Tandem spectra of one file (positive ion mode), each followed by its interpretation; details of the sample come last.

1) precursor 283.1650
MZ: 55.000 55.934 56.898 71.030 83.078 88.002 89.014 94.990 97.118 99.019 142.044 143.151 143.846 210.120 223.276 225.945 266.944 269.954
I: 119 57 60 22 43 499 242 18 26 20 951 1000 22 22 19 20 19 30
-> Best ion formula, uncertain: C14H23N2O4+. This scan alone may not settle the call. Some main peaks are unassigned, so the spectrum may be mixed. Eluted at 59.4 min.

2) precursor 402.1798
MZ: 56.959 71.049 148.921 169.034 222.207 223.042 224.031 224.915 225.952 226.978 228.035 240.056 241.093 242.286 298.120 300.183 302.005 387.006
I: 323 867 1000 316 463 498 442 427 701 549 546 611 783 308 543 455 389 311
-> No annotation. Eluted at 59.4 min.

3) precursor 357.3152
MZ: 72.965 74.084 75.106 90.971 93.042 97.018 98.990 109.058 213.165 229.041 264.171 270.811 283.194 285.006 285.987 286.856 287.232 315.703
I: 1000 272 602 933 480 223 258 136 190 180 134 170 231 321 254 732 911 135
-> Unassigned. Eluted at 59.4 min.

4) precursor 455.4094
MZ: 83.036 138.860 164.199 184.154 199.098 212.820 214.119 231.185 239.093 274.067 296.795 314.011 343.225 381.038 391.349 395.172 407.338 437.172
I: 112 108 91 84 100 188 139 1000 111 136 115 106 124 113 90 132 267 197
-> Best ion formula, uncertain: C28H55O4+. This scan alone may not settle the call. Eluted at 59.4 min.

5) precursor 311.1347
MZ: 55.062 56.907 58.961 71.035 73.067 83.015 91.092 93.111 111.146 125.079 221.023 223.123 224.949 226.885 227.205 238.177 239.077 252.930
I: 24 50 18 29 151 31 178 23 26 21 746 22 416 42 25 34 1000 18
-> Reads as siloxane background ion. This scan alone may not settle the call. Eluted at 59.4 min.

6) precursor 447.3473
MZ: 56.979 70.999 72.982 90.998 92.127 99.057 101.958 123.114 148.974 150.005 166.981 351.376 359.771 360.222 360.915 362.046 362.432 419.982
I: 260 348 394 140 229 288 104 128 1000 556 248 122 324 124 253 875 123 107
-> Best ion formula, uncertain: C28H47O4+. This scan alone may not settle the call. Some main peaks are unassigned, so the spectrum may be mixed. Eluted at 59.4 min.

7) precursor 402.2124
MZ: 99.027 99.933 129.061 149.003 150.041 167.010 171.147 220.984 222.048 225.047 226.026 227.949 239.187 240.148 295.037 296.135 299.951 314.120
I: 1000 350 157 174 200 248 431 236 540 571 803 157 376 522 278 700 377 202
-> Reads as siloxane background ion. This scan alone may not settle the call. Eluted at 59.4 min.

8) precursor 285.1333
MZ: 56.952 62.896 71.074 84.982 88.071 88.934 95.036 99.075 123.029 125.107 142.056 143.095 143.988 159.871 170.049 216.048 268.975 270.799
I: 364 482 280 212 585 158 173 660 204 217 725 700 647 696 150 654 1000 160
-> Not annotated. Eluted at 59.4 min.

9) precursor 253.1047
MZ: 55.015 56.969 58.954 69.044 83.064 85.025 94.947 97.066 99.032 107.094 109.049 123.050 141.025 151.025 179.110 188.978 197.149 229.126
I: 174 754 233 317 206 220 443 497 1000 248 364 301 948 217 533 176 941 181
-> No confident match or formula. Eluted at 59.4 min.

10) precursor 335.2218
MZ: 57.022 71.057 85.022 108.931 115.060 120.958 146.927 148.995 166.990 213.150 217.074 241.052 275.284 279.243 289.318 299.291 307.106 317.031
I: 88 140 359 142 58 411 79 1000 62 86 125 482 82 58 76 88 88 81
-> Best ion formula, uncertain: C20H31O4+. Eluted at 59.4 min.

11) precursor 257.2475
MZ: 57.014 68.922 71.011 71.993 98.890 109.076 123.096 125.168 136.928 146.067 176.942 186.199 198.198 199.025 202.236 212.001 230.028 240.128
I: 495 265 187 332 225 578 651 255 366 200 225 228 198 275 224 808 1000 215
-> Unknown. Eluted at 59.4 min.

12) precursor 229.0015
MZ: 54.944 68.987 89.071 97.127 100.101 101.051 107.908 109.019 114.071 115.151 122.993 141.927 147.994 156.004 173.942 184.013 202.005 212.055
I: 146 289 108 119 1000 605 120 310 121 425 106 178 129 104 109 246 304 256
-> Unknown. Eluted at 59.4 min.

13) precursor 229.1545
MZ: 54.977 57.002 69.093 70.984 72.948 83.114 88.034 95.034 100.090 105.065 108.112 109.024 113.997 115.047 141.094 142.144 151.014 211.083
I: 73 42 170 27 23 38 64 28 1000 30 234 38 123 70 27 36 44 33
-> Best ion formula, uncertain: C11H21N2O3+. This scan alone may not settle the call. Some main peaks are unassigned, so the spectrum may be mixed. Eluted at 59.4 min.

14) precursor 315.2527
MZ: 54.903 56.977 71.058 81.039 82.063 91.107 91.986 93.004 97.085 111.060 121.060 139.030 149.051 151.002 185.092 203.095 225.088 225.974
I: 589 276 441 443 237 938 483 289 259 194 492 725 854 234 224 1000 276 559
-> Best ion formula, uncertain: C18H35O4+. This scan alone may not settle the call. Some main peaks are unassigned, so the spectrum may be mixed. Eluted at 59.4 min.

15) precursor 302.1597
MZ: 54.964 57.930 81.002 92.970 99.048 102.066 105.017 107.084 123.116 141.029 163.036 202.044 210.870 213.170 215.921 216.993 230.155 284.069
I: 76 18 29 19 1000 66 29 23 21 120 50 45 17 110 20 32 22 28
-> Ion formula C14H24NO6+; adduct and structure open. This scan alone may not settle the call. Some main peaks are unassigned, so the spectrum may be mixed. Eluted at 59.4 min.

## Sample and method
Sample origin: Homo sapiens
Instrument: Orbitrap Eclipse
Preparation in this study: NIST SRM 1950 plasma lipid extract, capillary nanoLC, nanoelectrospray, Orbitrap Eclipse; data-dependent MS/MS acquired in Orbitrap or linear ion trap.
This injection: material: plasma (NIST SRM 1950 reference material); method: MS/MS in quadrupole linear ion trap
Dataset: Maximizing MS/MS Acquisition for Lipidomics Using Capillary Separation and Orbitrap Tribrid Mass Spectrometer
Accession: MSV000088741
